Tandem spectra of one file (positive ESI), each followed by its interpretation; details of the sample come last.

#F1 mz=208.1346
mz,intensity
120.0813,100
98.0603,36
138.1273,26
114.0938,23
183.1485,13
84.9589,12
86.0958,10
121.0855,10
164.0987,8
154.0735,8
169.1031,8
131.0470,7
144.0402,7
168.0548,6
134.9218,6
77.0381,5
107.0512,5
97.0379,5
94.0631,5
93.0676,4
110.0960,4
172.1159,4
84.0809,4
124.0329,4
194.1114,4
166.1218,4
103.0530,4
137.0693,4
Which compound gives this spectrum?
The ion is C12H18NO2+. A better scan would help confirm this. Retention 2.7 min.
Annotated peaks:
  m/z 77.0381 C6H5+
  m/z 84.0809 C5H10N+
  m/z 86.0958 C5H12N+
  m/z 98.0603 C5H8NO+
  m/z 110.0960 C7H12N+
  m/z 120.0813 C8H10N+
  m/z 138.1273 C9H16N+
  m/z 166.1218 C10H16NO+

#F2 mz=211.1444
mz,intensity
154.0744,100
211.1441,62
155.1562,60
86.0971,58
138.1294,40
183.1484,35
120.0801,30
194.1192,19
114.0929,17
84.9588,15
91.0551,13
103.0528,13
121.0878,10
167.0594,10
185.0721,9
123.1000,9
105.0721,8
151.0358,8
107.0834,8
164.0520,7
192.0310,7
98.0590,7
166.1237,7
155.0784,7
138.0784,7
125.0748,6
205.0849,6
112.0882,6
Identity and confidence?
Tentatively Cyclo(proline-leucine), CC(C)CC1NC(=O)C2CCCN2C1=O or a related isomer (C11H18N2O2, [M+H]+). Likely class: Carboxylic acids and derivatives. Retention 2.6 min.
Chance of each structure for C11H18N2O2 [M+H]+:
  Cyclo(proline-leucine), CC(C)CC1NC(=O)C2CCCN2C1=O, p=56%
  not listed, p=44%
Annotated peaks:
  m/z 86.0971 C5H12N+
  m/z 91.0551 C7H7+
  m/z 98.0590 C5H8NO+
  m/z 120.0801 C8H10N+
  m/z 121.0878 C8H11N+•
  m/z 154.0744 C7H10N2O2+•
  m/z 183.1484 C10H19N2O+
  m/z 211.1441 precursor

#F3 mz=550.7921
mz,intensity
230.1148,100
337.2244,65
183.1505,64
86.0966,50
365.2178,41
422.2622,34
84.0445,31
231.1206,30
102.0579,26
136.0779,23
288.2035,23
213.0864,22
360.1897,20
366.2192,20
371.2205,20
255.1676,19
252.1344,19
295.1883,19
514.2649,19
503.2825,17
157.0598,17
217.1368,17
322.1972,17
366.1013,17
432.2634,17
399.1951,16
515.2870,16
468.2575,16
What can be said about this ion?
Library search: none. No formula scored well. By mass alone: 86.0966 C5H12N+, 84.0445 C4H6NO+. Possible markers: 86.0966 (leucine or isoleucine immonium), 84.0445 (glutamate or glutamine fragment). Retention 2.9 min.

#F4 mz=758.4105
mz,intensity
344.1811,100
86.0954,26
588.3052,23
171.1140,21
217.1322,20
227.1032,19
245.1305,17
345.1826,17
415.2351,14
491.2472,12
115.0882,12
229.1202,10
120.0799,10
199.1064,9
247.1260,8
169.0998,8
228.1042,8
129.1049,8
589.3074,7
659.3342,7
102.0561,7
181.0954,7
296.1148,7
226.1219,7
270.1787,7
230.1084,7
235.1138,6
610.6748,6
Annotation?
Ion C37H56N7O10+, likely [M+H]+ of C37H55N7O10; structure open. A better scan would help confirm this. Retention 2.8 min.
Chance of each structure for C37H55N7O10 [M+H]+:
  CC(NC(=O)C(N)C(C)C)C(=O)N1CCCC1C(=O)NC(Cc1ccccc1)C(=O)N1CCCC1C(=O)NC(CCC(=O)O)C(=O)NC(C(=O)O)C(C)C (in silico), p=11%
  not listed, p=89%
Annotated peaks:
  m/z 86.0954 C5H12N+
  m/z 120.0799 C8H10N+
  m/z 226.1219 C15H16NO+
  m/z 229.1202 C11H13N6+
  m/z 235.1138 C6H15N6O4+
  m/z 270.1787 C8H24N5O5+
  m/z 296.1148 C15H14N5O2+
  m/z 415.2351 C22H31N4O4+

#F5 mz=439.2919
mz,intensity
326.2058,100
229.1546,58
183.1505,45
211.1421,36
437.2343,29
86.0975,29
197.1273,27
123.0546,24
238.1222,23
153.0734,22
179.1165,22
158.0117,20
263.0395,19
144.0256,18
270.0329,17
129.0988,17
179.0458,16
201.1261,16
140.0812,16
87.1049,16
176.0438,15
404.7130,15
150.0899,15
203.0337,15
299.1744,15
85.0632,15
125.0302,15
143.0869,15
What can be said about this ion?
Ion formula probably C22H39N4O5+. Retention 2.6 min.

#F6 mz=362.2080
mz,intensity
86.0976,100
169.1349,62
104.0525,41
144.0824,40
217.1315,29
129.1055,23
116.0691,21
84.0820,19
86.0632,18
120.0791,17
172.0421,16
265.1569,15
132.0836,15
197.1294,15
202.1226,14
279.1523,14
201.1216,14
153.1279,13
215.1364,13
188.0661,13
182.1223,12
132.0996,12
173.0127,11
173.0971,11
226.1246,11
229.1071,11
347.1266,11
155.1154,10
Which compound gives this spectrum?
Ion formula probably C19H28N3O4+. Retention 2.6 min.

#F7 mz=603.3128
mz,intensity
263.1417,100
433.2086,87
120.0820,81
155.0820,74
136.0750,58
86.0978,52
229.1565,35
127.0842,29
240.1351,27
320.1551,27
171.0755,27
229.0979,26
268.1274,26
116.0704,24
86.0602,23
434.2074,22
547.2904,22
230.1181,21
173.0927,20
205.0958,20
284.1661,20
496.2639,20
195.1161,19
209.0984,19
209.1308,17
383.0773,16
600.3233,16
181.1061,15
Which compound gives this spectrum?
Ion C29H43N6O8+, likely [M+H]+ of C29H42N6O8; structure open. A better scan would help confirm this. Retention 2.6 min.
Annotated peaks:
  m/z 86.0602 C4H8NO+
  m/z 116.0704 C5H10NO2+
  m/z 136.0750 C8H10NO+
  m/z 155.0820 C7H11N2O2+
  m/z 173.0927 C7H13N2O3+
  m/z 181.1061 C7H17O5+
  m/z 195.1161 C15H15+
  m/z 205.0958 C9H11N5O+•
  m/z 229.0979 C13H13N2O2+
  m/z 229.1565 C14H19N3+•
  m/z 230.1181 C14H16NO2+
  m/z 240.1351 C11H18N3O3+
  m/z 284.1661 C18H22NO2+
  m/z 320.1551 C11H22N5O6+
  m/z 433.2086 C21H29N4O6+
  m/z 496.2639 C24H38N3O8+
  m/z 547.2904 C26H39N6O7+

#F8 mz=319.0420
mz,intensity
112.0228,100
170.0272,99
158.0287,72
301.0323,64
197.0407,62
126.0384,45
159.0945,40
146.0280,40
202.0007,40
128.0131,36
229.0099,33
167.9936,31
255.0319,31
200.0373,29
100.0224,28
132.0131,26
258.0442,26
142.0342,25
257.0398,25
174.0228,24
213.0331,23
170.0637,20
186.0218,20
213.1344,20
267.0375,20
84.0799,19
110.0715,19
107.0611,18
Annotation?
Ion formula probably C11H15N2O5S2+. A better scan would help confirm this. Retention 2.7 min.
Annotated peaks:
  m/z 84.0799 C5H10N+
  m/z 100.0224 C4H6NS+
  m/z 107.0611 C6H7N2+
  m/z 146.0280 C5H8NO2S+
  m/z 170.0272 C7H8NO2S+
  m/z 170.0637 C8H12NOS+
  m/z 174.0228 C6H8NO3S+
  m/z 186.0218 C7H8NO3S+
  m/z 200.0373 C8H10NO3S+
  m/z 213.0331 C8H9N2O3S+
  m/z 229.0099 C8H9N2O2S2+
  m/z 255.0319 C11H11O5S+
  m/z 257.0398 C10H13N2O2S2+
  m/z 258.0442 C10H12NO5S+
  m/z 301.0323 C11H13N2O4S2+

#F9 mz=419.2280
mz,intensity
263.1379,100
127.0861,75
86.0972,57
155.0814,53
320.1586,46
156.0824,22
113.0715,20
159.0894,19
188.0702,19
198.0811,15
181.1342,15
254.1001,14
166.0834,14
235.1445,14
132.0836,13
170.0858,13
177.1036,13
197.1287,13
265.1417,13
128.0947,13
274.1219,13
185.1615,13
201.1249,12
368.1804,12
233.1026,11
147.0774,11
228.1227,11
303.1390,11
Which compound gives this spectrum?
Ion C21H31N4O5+, likely [M+H]+ of C21H30N4O5; structure open. A better scan would help confirm this. Retention 2.6 min.
Chance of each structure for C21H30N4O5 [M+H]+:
  CC(C)C(N)C(=O)NCC(=O)N1CCCC1C(=O)NC(Cc1ccccc1)C(=O)O (in silico), p=16%
  not listed, p=84%
Annotated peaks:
  m/z 86.0972 C5H12N+
  m/z 113.0715 C5H9N2O+
  m/z 127.0861 C6H11N2O+
  m/z 155.0814 C7H11N2O2+
  m/z 181.1342 C10H17N2O+
  m/z 188.0702 C11H10NO2+
  m/z 197.1287 C10H17N2O2+
  m/z 201.1249 C12H15N3+•
  m/z 228.1227 C11H18NO4+
  m/z 233.1026 C11H13N4O2+
  m/z 235.1445 C13H19N2O2+
  m/z 254.1001 C10H14N4O4+•
  m/z 263.1379 C14H19N2O3+
  m/z 274.1219 C19H16NO+
  m/z 320.1586 C16H22N3O4+

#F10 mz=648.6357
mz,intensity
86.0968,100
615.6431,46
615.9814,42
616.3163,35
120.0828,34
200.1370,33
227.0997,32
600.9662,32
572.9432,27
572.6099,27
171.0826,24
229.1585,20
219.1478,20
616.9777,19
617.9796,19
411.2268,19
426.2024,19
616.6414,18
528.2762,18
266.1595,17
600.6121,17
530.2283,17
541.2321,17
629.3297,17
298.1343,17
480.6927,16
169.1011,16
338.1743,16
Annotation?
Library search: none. No formula scored well. By mass alone: 169.1011 C13H13+, 86.0968 C5H12N+. Possible markers: 86.0968 (leucine or isoleucine immonium). Retention 2.8 min.

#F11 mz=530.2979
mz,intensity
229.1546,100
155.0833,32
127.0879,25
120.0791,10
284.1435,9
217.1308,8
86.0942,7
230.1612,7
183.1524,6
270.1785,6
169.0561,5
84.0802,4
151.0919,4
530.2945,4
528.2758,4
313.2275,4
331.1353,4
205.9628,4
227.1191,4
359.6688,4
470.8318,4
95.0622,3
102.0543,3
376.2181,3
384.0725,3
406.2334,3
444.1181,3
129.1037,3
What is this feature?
Ion C27H40N5O6+, likely [M+H]+ of C27H39N5O6; structure open. Retention 2.8 min.
Chance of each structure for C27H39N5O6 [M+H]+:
  CCC(C)C(NC(=O)C1CCCN1C(=O)C(Cc1ccccc1)NC(=O)C1CCCN1C(=O)CN)C(=O)O, p=11%
  CC(C)CC(NC(=O)C1CCCN1C(=O)C(Cc1ccccc1)NC(=O)C1CCCN1C(=O)CN)C(=O)O, p=8%
  CC=C(NC(=O)C(C)N)C(=O)NC(Cc1ccccc1)C(=O)N1CCCC1C(=O)NC(CC(C)C)C(=O)O (in silico), p=6%
  CCC(C)C(NC(=O)C1CCCN1C(=O)C(Cc1ccccc1)NC(=O)CNC(=O)C1CCCN1)C(=O)O (in silico), p=3%
  not listed, p=72%
Annotated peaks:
  m/z 84.0802 C5H10N+
  m/z 229.1546 C11H21N2O3+
  m/z 230.1612 C9H20N5O2+
  m/z 270.1785 C8H24N5O5+
  m/z 284.1435 C21H18N+
  m/z 530.2945 precursor

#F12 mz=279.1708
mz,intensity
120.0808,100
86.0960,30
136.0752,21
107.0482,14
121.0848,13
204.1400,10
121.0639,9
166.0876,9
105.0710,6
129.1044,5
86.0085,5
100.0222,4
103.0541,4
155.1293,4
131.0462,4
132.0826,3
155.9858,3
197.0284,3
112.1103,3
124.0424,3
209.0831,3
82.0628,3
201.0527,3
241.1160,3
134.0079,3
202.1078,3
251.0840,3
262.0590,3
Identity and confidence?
Ion C15H23N2O3+, likely [M+H]+ of C15H22N2O3; structure open. Likely class: Carboxylic acids and derivatives. A better scan would help confirm this. Retention 2.6 min.
Chance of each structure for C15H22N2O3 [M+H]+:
  H-Leu-Phe-OH, CC(C)CC(N)C(=O)NC(Cc1ccccc1)C(=O)O, p=8%
  H-Ile-Phe, CCC(C)C(N)C(=O)NC(Cc1ccccc1)C(=O)O, p=7%
  not listed, p=85%
Annotated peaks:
  m/z 86.0960 C5H12N+
  m/z 107.0482 C7H7O+
  m/z 120.0808 C8H10N+
  m/z 121.0639 C8H9O+
  m/z 136.0752 C8H10NO+

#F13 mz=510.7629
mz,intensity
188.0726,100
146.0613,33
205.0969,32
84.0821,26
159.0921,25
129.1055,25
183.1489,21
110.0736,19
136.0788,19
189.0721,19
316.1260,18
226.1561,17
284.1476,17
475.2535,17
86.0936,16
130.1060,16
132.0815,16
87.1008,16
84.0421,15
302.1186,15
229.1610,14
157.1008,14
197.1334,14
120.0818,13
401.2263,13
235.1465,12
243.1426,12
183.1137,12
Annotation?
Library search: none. No formula scored well. By mass alone: 157.1008 C12H13+, 132.0815 C9H10N+. Retention 2.7 min.

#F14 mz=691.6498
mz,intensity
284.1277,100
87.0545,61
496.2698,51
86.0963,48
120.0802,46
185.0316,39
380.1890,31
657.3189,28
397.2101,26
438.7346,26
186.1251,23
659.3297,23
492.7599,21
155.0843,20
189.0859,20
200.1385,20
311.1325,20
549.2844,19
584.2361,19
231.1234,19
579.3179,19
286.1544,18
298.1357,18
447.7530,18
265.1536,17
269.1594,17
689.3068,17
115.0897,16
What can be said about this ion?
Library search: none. No formula scored well. By mass alone: 120.0802 C8H10N+, 87.0545 C3H7N2O+, 86.0963 C5H12N+. Possible markers: 120.0802 (phenylalanine immonium), 86.0963 (leucine or isoleucine immonium). Retention 2.8 min.

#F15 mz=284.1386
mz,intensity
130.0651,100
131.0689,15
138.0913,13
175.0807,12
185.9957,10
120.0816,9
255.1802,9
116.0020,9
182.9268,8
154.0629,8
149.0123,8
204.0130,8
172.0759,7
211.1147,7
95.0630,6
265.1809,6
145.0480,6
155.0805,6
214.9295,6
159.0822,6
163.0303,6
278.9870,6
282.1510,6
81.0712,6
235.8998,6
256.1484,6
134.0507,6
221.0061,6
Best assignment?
Ion C16H18N3O2+, likely [M+H]+ of C16H17N3O2; structure open. Retention 2.8 min.
Annotated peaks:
  m/z 120.0816 C8H10N+
  m/z 130.0651 C9H8N+
  m/z 138.0913 C8H12NO+
  m/z 172.0759 C11H10NO+

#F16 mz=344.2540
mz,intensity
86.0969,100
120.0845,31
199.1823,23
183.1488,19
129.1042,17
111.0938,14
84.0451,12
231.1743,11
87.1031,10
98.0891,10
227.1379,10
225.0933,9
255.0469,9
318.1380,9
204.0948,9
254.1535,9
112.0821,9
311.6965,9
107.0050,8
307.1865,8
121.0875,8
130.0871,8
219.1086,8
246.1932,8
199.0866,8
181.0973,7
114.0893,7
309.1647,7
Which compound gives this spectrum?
Ion formula probably C17H34N3O4+. Retention 2.6 min.
Chance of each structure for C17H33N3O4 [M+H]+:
  Leu-Leu-Val, CC(C)CC(N)C(=O)NC(CC(C)C)C(=O)NC(C(=O)O)C(C)C, p=6%
  Ile-Leu-Val, CCC(C)C(N)C(=O)NC(CC(C)C)C(=O)NC(C(=O)O)C(C)C, p=5%
  Ile-Ile-Val, CCC(C)C(N)C(=O)NC(C(=O)NC(C(=O)O)C(C)C)C(C)CC, p=5%
  not listed, p=84%
Annotated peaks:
  m/z 84.0451 C4H6NO+
  m/z 86.0969 C5H12N+
  m/z 130.0871 C6H12NO2+
  m/z 181.0973 C9H13N2O2+
  m/z 183.1488 C10H19N2O+
  m/z 227.1379 C11H19N2O3+
  m/z 231.1743 C16H23O+

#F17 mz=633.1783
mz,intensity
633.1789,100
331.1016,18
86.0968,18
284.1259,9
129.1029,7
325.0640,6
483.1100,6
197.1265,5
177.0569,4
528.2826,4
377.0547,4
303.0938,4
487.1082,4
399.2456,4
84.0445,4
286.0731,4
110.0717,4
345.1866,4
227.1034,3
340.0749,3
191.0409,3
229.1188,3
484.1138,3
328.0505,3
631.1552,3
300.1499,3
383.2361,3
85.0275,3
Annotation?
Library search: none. No formula scored well. By mass alone: 129.1029 C6H13N2O+, 86.0968 C5H12N+, 85.0275 C4H5O2+, 84.0445 C4H6NO+. Possible markers: 86.0968 (leucine or isoleucine immonium), 84.0445 (glutamate or glutamine fragment). Retention 2.8 min.

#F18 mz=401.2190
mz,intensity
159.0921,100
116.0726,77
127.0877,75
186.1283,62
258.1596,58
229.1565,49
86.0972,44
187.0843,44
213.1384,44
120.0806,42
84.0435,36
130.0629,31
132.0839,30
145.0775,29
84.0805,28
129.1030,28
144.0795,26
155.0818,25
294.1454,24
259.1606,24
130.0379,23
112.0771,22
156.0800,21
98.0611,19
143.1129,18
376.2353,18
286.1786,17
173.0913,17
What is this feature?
Tentatively CC(C)C(NC(=O)C(N)Cc1c[nH]c2ccccc12)C(=O)N1CCCC1C(=O)O or a related isomer (C21H28N4O4, [M+H]+). Likely class: Carboxylic acids and derivatives. Retention 2.6 min.
Chance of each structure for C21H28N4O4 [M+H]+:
  CC(C)C(NC(=O)C(N)Cc1c[nH]c2ccccc12)C(=O)N1CCCC1C(=O)O, p=39%
  not listed, p=61%
Annotated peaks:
  m/z 84.0435 C4H6NO+
  m/z 84.0805 C5H10N+
  m/z 86.0972 C5H12N+
  m/z 120.0806 C8H10N+
  m/z 129.1030 C6H13N2O+
  m/z 155.0818 C7H11N2O2+
  m/z 156.0800 C11H10N+
  m/z 159.0921 C10H11N2+
  m/z 173.0913 C7H13N2O3+
  m/z 186.1283 C13H16N+
  m/z 213.1384 C14H17N2+
  m/z 229.1565 C14H19N3+•
  m/z 258.1596 C15H20N3O+
  m/z 294.1454 C14H20N3O4+

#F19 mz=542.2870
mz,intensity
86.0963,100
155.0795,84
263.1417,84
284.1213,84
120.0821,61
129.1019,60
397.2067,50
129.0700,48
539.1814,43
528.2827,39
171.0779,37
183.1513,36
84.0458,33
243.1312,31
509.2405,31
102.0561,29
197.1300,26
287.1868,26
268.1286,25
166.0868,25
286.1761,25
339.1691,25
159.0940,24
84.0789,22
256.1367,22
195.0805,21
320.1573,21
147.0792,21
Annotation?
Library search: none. No formula scored well. By mass alone: 129.0700 C10H9+, 86.0963 C5H12N+. Possible markers: 86.0963 (leucine or isoleucine immonium). Retention 2.6 min.

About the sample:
Mass spectrometer: maXis
Strain: Bifidobacterium breve EX336960VC18
Time: 72 h anaerobic incubation
Run type: medium control
Extract: methanol
Method: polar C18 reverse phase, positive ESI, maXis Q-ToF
Medium: fecal culture medium with bile salts
Dataset: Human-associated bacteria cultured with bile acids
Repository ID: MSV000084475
